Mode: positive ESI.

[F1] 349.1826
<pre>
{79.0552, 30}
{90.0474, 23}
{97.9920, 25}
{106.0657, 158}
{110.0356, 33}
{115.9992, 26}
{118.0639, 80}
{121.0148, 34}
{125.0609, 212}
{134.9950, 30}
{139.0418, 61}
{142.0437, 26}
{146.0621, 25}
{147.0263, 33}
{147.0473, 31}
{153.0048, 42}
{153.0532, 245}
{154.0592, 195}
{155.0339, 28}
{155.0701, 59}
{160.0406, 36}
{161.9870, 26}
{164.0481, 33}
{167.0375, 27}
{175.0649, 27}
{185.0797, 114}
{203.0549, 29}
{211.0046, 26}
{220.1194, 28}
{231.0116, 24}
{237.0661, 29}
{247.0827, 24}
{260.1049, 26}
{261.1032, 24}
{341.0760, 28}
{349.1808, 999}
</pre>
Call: Tentative composition C14H30NaO8+. Another ion of the same compound would help confirm this. tR 181 s.

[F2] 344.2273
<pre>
{105.0331, 999} "C7H5O+"
{106.0344, 62}
{110.9769, 64}
{115.0765, 61}
{124.0756, 62}
{125.0597, 171} "C7H9O2+"
{132.0529, 85}
{135.0438, 107} "C8H7O2+"
{139.0389, 215} "C7H7O3+"
{153.0528, 318}
{154.0610, 135} "C8H10O3+•"
{156.0356, 64}
{158.0484, 78}
{160.0891, 80}
{161.0451, 81}
{163.0728, 367}
{165.0076, 74}
{168.0180, 91}
{169.0090, 69}
{181.0471, 60}
{182.0552, 65}
{185.0759, 258}
{191.0135, 71}
{197.0710, 97}
{208.0755, 60}
{218.8862, 59}
{223.0655, 76}
{225.0224, 79}
{231.0579, 69}
{235.0497, 74}
{239.1211, 64}
{245.0687, 72}
{261.0578, 68}
{267.0485, 66}
{298.0351, 59}
{313.9175, 95}
</pre>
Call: [M+NH4]+ of C14H30O8; best candidate, uncertain: heptaethylene glycol, OCCOCCOCCOCCOCCOCCOCCO. A better scan would help confirm this. tR 181 s.
Chance of each structure for C14H30O8 [M+NH4]+: 0.55 heptaethylene glycol, OCCOCCOCCOCCOCCOCCOCCO | 0.45 other

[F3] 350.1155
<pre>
{79.0532, 55} "C6H7+"
{91.0545, 119} "C7H7+"
{106.0650, 999} "C7H8N+"
{107.0675, 150}
{114.0007, 411} "C4H4NOS+"
{114.0357, 292}
{115.0075, 38}
{115.0401, 65}
{117.0560, 74}
{118.0635, 506}
{121.0087, 145}
{122.0585, 92}
{123.0281, 62}
{130.0649, 56} "C9H8N+"
{132.0797, 117} "C9H10N+"
{137.0406, 87} "C8H9S+"
{137.0720, 99}
{142.0305, 44}
{146.0588, 114} "C9H8NO+"
{147.0281, 73}
{149.0609, 46}
{153.0540, 81} "C8H9O3+"
{160.0412, 155} "C6H10NO2S+"
{161.0448, 51}
{162.0371, 170} "C9H8NS+"
{164.0510, 146}
{165.0690, 55}
{174.0544, 162} "C10H8NO2+"
{175.0198, 61} "C10H7OS+"
{175.0587, 44}
{187.0488, 38}
{192.0491, 63}
{194.0660, 38}
{211.0662, 60}
{287.0876, 46}
{303.1381, 66}
</pre>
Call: Tentatively Ampicillin, CC1(C)SC2C(NC(=O)C(N)c3ccccc3)C(=O)N2C1C(=O)O or a related isomer (C16H19N3O4S, [M+H]+). A better scan would help confirm this. tR 185 s.
Chance of each structure for C16H19N3O4S [M+H]+: 0.58 Ampicillin, CC1(C)SC2C(NC(=O)C(N)c3ccccc3)C(=O)N2C1C(=O)O | 0.42 other

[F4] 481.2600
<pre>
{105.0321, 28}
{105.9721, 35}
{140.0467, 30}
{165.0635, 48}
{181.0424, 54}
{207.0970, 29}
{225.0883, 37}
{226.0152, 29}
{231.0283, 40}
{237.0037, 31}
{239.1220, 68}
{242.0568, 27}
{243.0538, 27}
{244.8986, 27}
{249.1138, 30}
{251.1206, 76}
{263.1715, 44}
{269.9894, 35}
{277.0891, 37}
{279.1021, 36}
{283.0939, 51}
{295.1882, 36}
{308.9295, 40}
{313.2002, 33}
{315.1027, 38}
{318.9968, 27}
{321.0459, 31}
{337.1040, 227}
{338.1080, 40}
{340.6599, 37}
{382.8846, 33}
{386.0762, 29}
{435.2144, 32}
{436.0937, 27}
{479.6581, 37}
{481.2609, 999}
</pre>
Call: Tentative composition C20H42NaO11+. Another ion of the same compound would help confirm this. tR 197 s.

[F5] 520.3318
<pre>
{89.0595, 337} "C4H9O2+ from *CCOCCO"
{99.0471, 58}
{109.0654, 56} "C7H9O+"
{123.0819, 55}
{133.0856, 999} "C6H13O3+ from *CCOCCOCCO"
{151.0387, 56} "C8H7O3+"
{159.0810, 54}
{172.0074, 52} "C2H6NO8+"
{177.1118, 129} "C8H17O4+ from *CCOCCOCCOCCO"
{207.0955, 131}
{209.0038, 56}
{218.1704, 60}
{221.1384, 59} "C10H21O5+ from *CCOCCOCCOCCOCCO"
{223.0815, 57} "C8H15O7+"
{229.1128, 71}
{231.0870, 72}
{232.0656, 64} "C5H14NO9+"
{233.0744, 87}
{249.1140, 104}
{261.1087, 67}
{281.1322, 67}
{305.1082, 54} "C9H21O11+"
{307.1411, 69}
{314.9073, 58}
{315.1235, 69}
{323.0808, 96}
{337.0995, 319}
{337.1581, 81}
{338.0972, 74}
{353.8915, 56}
{387.9893, 59}
{408.0476, 54}
{420.1293, 112}
{433.1128, 82}
{453.9504, 53}
{503.2978, 65}
</pre>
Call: Likely undecaethylene glycol, OCCOCCOCCOCCOCCOCCOCCOCCOCCOCCOCCO (C22H46O12, [M+NH4]+). Likely class: Organooxygen compounds. tR 206 s.
Chance of each structure for C22H46O12 [M+NH4]+: 0.83 undecaethylene glycol, OCCOCCOCCOCCOCCOCCOCCOCCOCCOCCOCCO | 0.17 other

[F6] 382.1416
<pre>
{87.0259, 236} "C4H7S+"
{91.0515, 162}
{95.0231, 168} "C4H3N2O+"
{105.0343, 430}
{106.0656, 999} "C7H8N+"
{114.0370, 789} "C5H8NS+"
{118.0656, 727} "C8H8N+"
{126.0371, 353} "C6H8NS+"
{127.0500, 485} "C5H7N2O2+"
{145.0760, 286} "C9H9N2+"
{146.0621, 171} "C6H12NOS+"
{157.0731, 154}
{158.0571, 185}
{160.0412, 686}
{161.0450, 212}
{172.0425, 193} "C7H10NO2S+"
{173.0711, 494} "C10H9N2O+"
{174.0779, 206} "C10H10N2O+•"
{178.0856, 792} "C10H12NO2+"
{187.0565, 250} "C12H11S+"
{198.0247, 151} "C11H6N2S+•"
{200.0367, 280} "C8H10NO3S+"
{201.0638, 364}
{206.0793, 175}
{213.0627, 262} "C9H11NO5+•"
{214.0680, 185} "C13H12NS+"
{216.0643, 291}
{217.0678, 204} "C13H13OS+"
{225.0990, 159} "C11H15NO4+•"
{233.0907, 253} "C12H13N2O3+"
{243.1128, 181} "C14H15N2O2+"
{244.0771, 206} "C14H14NOS+"
{247.0721, 226} "C15H9N3O+•"
{259.0680, 154}
{285.1231, 163} "C16H17N2O3+ loss of CH7NO2S"
{333.0958, 170}
</pre>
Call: Tentative composition C17H24N3O5S+. A better scan would help confirm this. tR 208 s.

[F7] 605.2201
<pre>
{89.0489, 75}
{109.0570, 59}
{163.0717, 136} "C8H12NaO2+"
{167.0687, 101}
{195.0338, 59}
{205.0410, 67}
{233.0799, 58} "C13H13O4+"
{237.1086, 57} "C11H18NaO4+"
{239.0884, 63} "C10H16NaO5+"
{243.1024, 58}
{249.0748, 97} "C13H13O5+"
{249.1079, 63} "C12H18NaO4+"
{262.1363, 77}
{267.1584, 231} "C15H23O4+"
{282.1209, 56}
{287.1119, 62} "C13H19O7+"
{289.1379, 123}
{291.1167, 252} "C23H15+"
{291.1488, 59}
{293.0896, 60}
{293.1357, 74} "C14H22NaO5+"
{295.1441, 92}
{315.1273, 65} "C11H23O10+"
{333.0217, 77}
{333.0627, 58}
{337.1091, 198} "C11H22NaO10+"
{342.0261, 56}
{365.1349, 999} "C20H22NaO5+"
{366.1355, 198}
{385.1458, 59} "C16H26NaO9+"
{402.1443, 77}
{437.0918, 61}
{439.8340, 58}
{443.1516, 64}
{458.2163, 80}
{605.2195, 910} "precursor"
</pre>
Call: Tentatively Lyoniresinol 9'-glucoside, COc1cc(C2c3c(cc(OC)c(O)c3OC)CC(CO)C2COC2OC(CO)C(O)C(O)C2O)cc(OC)c1O or a related isomer (C28H38O13, [M+Na]+). A better scan would help confirm this. tR 209 s.
Chance of each structure for C28H38O13 [M+Na]+: 0.56 Lyoniresinol 9'-glucoside, COc1cc(C2c3c(cc(OC)c(O)c3OC)CC(CO)C2COC2OC(CO)C(O)C(O)C2O)cc(OC)c1O | 0.44 other

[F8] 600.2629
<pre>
{133.0188, 48}
{166.9166, 62}
{187.0773, 68}
{198.8925, 57}
{205.1157, 57}
{221.1767, 44}
{241.1411, 48}
{249.1125, 999} "C14H17O4+"
{250.1131, 110}
{251.1287, 137} "C17H17NO+•"
{258.0573, 44}
{261.1103, 92} "C15H17O4+"
{265.1375, 73}
{267.1324, 99}
{267.1485, 87}
{271.1004, 51} "C9H19O9+"
{272.0457, 69}
{283.1702, 65}
{284.1510, 62}
{289.1494, 63}
{337.1008, 128} "C12H19NO10+•"
{338.1044, 67}
{339.1220, 84}
{353.1887, 44}
{355.2602, 44}
{361.2855, 51}
{365.1374, 218}
{382.1829, 100}
{401.1510, 44}
{459.9157, 45}
{485.0952, 50}
{495.1555, 56}
{497.0652, 58}
{561.2642, 44}
{595.1813, 45}
{597.3606, 46}
</pre>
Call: Tentatively Lyoniresinol 9'-glucoside, COc1cc(C2c3c(cc(OC)c(O)c3OC)CC(CO)C2COC2OC(CO)C(O)C(O)C2O)cc(OC)c1O or a related isomer (C28H38O13, [M+NH4]+). Likely class: Lignan glycosides. A better scan would help confirm this. tR 210 s.
Chance of each structure for C28H38O13 [M+NH4]+: 0.52 Lyoniresinol 9'-glucoside, COc1cc(C2c3c(cc(OC)c(O)c3OC)CC(CO)C2COC2OC(CO)C(O)C(O)C2O)cc(OC)c1O | 0.04 COc1cc(C2c3c(cc(OC)c(OC)c3O)CC(COC3OC(CO)C(O)C(O)C3O)C2CO)cc(O)c1OC | 0.04 COc1cc(C2c3cc(OC)c(OC4OC(CO)C(O)C(O)C4O)c(OC)c3CC(CO)C2CO)cc(OC)c1O | 0.03 COc1cc(C2c3c(cc(OC)c(OC)c3O)CC(CO)C2COC2OC(CO)C(O)C(O)C2O)cc(OC)c1O | 0.37 other

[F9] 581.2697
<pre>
{121.0268, 34}
{133.0894, 35}
{141.0907, 39}
{149.0603, 37}
{153.0224, 35}
{187.0223, 33}
{187.0836, 40}
{239.0657, 48}
{264.1229, 39}
{265.1349, 107}
{266.1429, 74}
{267.1559, 916} "C13H24NaO4+"
{268.1211, 48}
{268.1576, 121}
{271.1210, 39}
{275.0611, 37}
{281.1345, 92} "C13H22NaO5+"
{291.1106, 40}
{296.1525, 41}
{307.1656, 60} "C19H24NaO2+"
{329.1010, 35}
{336.1641, 34}
{337.1026, 999} "C18H18NaO5+"
{338.1058, 177}
{339.1049, 45}
{341.2531, 33}
{365.0392, 33}
{365.1458, 86}
{367.1314, 45}
{368.3723, 37}
{373.1795, 41}
{395.0315, 33}
{440.0831, 54}
{451.1761, 43}
{523.2749, 52}
{579.2038, 85}
</pre>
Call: C31H42NaO9+; most likely C31H42O9 as [M+Na]+. No structure assigned. A better scan would help confirm this. tR 210 s.

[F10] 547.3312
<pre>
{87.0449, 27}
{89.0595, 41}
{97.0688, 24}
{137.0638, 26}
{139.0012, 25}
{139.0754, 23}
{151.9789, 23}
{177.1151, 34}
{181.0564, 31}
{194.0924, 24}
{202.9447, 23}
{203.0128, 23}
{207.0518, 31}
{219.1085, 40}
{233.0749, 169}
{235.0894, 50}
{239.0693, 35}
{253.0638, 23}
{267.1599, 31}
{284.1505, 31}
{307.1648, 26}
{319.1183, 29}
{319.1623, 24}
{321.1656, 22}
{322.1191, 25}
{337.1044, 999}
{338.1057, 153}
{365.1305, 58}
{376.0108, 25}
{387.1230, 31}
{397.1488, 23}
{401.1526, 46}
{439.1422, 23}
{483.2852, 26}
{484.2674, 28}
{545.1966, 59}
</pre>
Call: Tentative composition C24H51O13+. Another ion of the same compound would help confirm this. Some main peaks are unassigned, so the spectrum may be mixed. tR 211 s.

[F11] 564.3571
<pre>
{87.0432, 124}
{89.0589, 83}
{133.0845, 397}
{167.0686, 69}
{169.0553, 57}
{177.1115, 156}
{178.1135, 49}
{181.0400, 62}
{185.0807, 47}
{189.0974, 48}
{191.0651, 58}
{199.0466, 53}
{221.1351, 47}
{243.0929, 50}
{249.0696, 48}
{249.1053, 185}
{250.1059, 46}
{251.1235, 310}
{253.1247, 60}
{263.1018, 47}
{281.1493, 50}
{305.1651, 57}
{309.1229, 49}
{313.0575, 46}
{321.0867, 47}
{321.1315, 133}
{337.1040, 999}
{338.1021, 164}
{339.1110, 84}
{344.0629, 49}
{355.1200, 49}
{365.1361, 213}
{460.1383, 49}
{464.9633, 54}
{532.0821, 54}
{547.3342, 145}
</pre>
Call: Ion formula C24H54NO13+; adduct and structure open. A better scan would help confirm this. Some main peaks are unassigned, so the spectrum may be mixed. tR 212 s.

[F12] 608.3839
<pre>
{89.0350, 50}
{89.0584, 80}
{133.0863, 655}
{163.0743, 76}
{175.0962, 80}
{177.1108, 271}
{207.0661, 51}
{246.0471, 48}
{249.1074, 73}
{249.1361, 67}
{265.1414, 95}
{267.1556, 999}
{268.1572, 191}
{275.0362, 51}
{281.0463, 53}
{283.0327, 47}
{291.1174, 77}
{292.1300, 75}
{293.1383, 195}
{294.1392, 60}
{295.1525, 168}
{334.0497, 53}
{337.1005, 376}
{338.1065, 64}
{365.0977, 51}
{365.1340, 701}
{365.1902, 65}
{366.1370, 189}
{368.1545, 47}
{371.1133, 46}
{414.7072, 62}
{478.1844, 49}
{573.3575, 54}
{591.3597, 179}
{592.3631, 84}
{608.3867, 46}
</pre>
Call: Tentative composition C26H58NO14+. tR 215 s.

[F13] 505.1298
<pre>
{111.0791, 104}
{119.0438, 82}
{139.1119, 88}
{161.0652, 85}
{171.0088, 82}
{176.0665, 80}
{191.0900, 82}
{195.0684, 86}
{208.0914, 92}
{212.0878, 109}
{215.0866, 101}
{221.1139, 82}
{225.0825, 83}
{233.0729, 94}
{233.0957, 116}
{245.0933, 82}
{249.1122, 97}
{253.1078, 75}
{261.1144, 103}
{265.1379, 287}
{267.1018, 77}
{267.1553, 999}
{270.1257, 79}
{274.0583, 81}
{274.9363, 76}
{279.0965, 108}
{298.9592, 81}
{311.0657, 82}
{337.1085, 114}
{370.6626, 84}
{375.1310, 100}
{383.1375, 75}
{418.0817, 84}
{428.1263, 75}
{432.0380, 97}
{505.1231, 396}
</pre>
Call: Tentative composition C22H26NaO12+. A better scan would help confirm this. tR 216 s.

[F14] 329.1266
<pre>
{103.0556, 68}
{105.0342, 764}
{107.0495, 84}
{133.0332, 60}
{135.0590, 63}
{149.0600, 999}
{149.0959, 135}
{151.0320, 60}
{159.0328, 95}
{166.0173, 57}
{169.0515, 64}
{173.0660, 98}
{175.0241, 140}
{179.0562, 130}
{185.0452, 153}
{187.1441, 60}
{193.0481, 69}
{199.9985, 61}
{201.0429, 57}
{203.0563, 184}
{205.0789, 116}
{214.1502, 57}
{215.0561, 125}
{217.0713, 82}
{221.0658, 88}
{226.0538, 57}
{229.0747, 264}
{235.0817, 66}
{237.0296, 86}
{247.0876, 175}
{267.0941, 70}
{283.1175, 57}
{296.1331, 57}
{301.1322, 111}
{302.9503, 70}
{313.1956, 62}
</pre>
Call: Precursor loses CO to 301.1322. Low-mass fragments fit 149.0959 C10H13O+, 107.0495 C7H7O+. tR 221 s.

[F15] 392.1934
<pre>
{100.9863, 40}
{109.0650, 31}
{133.0002, 35}
{135.0816, 32}
{137.0539, 77}
{141.0195, 31}
{151.0739, 38}
{160.0601, 113} "C6H10NO4+"
{163.0770, 32}
{167.0400, 44}
{172.0582, 46}
{180.0268, 38}
{181.0508, 126}
{188.1397, 31}
{189.0608, 32}
{190.0797, 34}
{194.0742, 31}
{200.0028, 83}
{203.0820, 51} "C11H11N2O2+"
{205.0325, 31}
{205.0759, 43} "C14H9N2+"
{208.0944, 32}
{225.0107, 53}
{233.0788, 55}
{235.9904, 40}
{242.1413, 86}
{246.0395, 52} "C12H8NO5+"
{251.7422, 49}
{260.1492, 999} "C13H18N5O+"
{261.1520, 178}
{272.0246, 38}
{316.0850, 32}
{320.9066, 31}
{331.1077, 31}
{334.0873, 39}
{373.1077, 43}
</pre>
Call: C18H26N5O5+; most likely C18H25N5O5 as [M+H]+. No structure assigned. A better scan would help confirm this. tR 221 s.
Chance of each structure for C18H25N5O5 [M+H]+: 0.14 CCCCCC(O)c1cnc2c3ncn(C4OC(CO)C(O)C4O)c3ncn12 (in silico) | 0.08 CCCCCC(O)C#Cc1nc(N)c2ncn(C3OC(CO)C(O)C3O)c2n1 | 0.78 other

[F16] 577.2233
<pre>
{135.0399, 60}
{210.0487, 50}
{227.1662, 60}
{231.0538, 55}
{233.0809, 55} "C13H13O4+"
{234.0847, 110} "C11H15NaO4+•"
{238.9573, 52}
{243.1000, 99} "C15H15O3+"
{260.0715, 56}
{261.1082, 192} "C13H18NaO4+"
{263.1176, 87}
{265.1418, 230} "C15H21O4+"
{267.1560, 713} "C13H24NaO4+"
{267.2380, 57}
{275.0892, 50}
{287.0847, 60}
{287.1125, 53} "C13H19O7+"
{288.0589, 59}
{289.0962, 55}
{301.1685, 51}
{302.1323, 67}
{307.1560, 79}
{309.0250, 65}
{312.0793, 51}
{331.1263, 53}
{335.1419, 56}
{335.1971, 57} "C21H28NaO2+"
{337.1037, 884} "C18H18NaO5+"
{338.1078, 189}
{351.1753, 60} "C17H28NaO6+"
{365.1342, 560} "C20H22NaO5+"
{365.2008, 60}
{366.1334, 108}
{373.1769, 50} "C25H25O3+"
{509.9529, 61}
{577.2222, 999} "precursor"
</pre>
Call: C27H38NaO12+; most likely C27H38O12 as [M+Na]+. No structure assigned. Another ion of the same compound would help confirm this. tR 222 s.

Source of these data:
Sample origin: Homo sapiens
Instrument: maXis
Study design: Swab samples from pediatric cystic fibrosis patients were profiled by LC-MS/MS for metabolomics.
Method: maXis LC-MS/MS
Clinical group: pediatric cystic fibrosis
Data set: Pediatric CF samples
Keywords: Cystic fibrosis, pediatric
Repository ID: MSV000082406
